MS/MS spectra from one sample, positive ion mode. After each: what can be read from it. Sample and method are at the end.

dict(title="F1", precursor_mz=291.0828, mz=[156.034, 161.026, 164.030, 191.036, 192.045, 200.043, 201.050, 202.057, 209.049, 210.056, 246.068], RelativeIntensity=[66, 56, 57, 188, 84, 999, 629, 151, 170, 63, 42], annotation=["", "", "", "", "", "", "C10H10NaO3+ (loss of C3H6O3)", "", "", "", ""])
ID: Tentative composition C13H16NaO6+. Another ion of the same compound would help confirm this. Elutes at 0.3 min.

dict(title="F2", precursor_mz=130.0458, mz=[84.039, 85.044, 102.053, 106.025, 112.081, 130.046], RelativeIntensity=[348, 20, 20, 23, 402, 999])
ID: Tentative composition C3H9NNaO3+. This scan alone may not settle the call. Elutes at 0.3 min.

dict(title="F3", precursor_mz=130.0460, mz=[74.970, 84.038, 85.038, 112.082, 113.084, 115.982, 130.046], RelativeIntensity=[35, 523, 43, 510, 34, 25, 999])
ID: Tentative composition C3H9NNaO3+. This scan alone may not settle the call. Elutes at 0.3 min.

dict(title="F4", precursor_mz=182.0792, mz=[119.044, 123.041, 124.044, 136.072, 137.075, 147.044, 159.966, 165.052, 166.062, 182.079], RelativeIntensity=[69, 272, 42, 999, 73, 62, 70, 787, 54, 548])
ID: Tentative composition C9H12NO3+. This scan alone may not settle the call. Elutes at 0.4 min.

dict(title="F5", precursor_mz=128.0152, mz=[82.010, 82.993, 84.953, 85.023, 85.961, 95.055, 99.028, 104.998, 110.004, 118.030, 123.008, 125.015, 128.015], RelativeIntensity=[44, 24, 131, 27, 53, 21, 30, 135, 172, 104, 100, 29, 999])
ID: [M+H]+ of C5H5NOS; best candidate, uncertain: Pyrithione, On1ccccc1=S. Elutes at 0.2 min.

dict(title="F6", precursor_mz=182.0793, mz=[119.043, 123.039, 136.072, 137.077, 147.041, 165.053, 166.059, 182.079], RelativeIntensity=[62, 144, 829, 79, 94, 999, 52, 606], annotation=["", "", "", "", "", "C9H9O3+ (loss of NH3)", "", "C9H12NO3+ precursor"])
ID: Tentative composition C9H12NO3+. This scan alone may not settle the call. Elutes at 0.4 min.

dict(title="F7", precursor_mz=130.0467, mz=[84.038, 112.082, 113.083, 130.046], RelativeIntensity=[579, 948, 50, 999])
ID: Composition C3H9NNaO3+; not identified further. This scan alone may not settle the call. Elutes at 0.3 min.

dict(title="F8", precursor_mz=148.0579, mz=[84.022, 84.041, 88.037, 96.982, 101.017, 102.048, 106.046, 112.080, 113.022, 120.021, 127.012, 129.031, 130.046, 131.882, 134.037, 146.089, 148.057], RelativeIntensity=[48, 246, 74, 62, 179, 184, 98, 65, 55, 110, 96, 112, 736, 45, 76, 62, 999], annotation=["", "C2H7NNaO+ (loss of CH2O2 + H2O)", "", "", "", "", "", "", "", "", "", "", "C3H9NNaO3+ (loss of H2O)", "", "", "", "C3H11NNaO4+ precursor"])
ID: Tentative composition C3H11NNaO4+. Another ion of the same compound would help confirm this. Elutes at 0.3 min.

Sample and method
Source: Homo sapiens
Mass spectrometer: maXis
Run details: clinical group: healthy; material: skin
Title: DrugMetabolism
